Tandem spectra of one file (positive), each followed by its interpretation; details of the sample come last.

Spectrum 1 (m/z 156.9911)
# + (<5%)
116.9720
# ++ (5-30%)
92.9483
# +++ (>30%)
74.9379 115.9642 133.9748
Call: Reads as inorganic or metal-containing ion. RT 14 s.

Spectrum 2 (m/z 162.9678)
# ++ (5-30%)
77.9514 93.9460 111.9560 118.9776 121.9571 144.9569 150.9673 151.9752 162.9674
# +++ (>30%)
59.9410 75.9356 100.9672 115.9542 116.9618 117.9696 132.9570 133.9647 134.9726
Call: Reads as inorganic or metal-containing ion. RT 15 s.

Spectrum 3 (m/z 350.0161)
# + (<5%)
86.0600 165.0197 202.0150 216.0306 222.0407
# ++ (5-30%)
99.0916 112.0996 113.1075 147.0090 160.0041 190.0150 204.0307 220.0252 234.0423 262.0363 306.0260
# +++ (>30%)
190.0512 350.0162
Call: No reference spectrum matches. No formula scored well. Losses from the precursor: CO2 to 306.0260. Low-mass fragments fit 113.1075 C6H13N2+, 99.0916 C5H11N2+. RT 18 s.

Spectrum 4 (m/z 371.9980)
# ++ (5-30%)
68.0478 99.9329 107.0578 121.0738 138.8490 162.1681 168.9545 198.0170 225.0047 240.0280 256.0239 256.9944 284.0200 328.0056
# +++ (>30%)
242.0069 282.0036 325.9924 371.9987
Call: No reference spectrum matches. Candidate ion formulas, none certain: C15H11NNaO5S2+, score 0.12. Losses from the precursor: CH2O2 to 325.9924. RT 18 s.

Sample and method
Organism or sample type: Homo sapiens
MS platform: Q Exactive
Study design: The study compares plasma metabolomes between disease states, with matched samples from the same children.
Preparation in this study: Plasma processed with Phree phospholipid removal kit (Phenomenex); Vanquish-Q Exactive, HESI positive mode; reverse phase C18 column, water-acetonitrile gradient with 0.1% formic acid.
Sample metadata: clinical group: Kawasaki disease, acute illness; extract: methanol-water 4:1; material: blood plasma; method: C18 reverse phase, positive mode, Q Exactive
Data set: Kawasaki Disease - Blood Plasma - Untargeted LC-MS
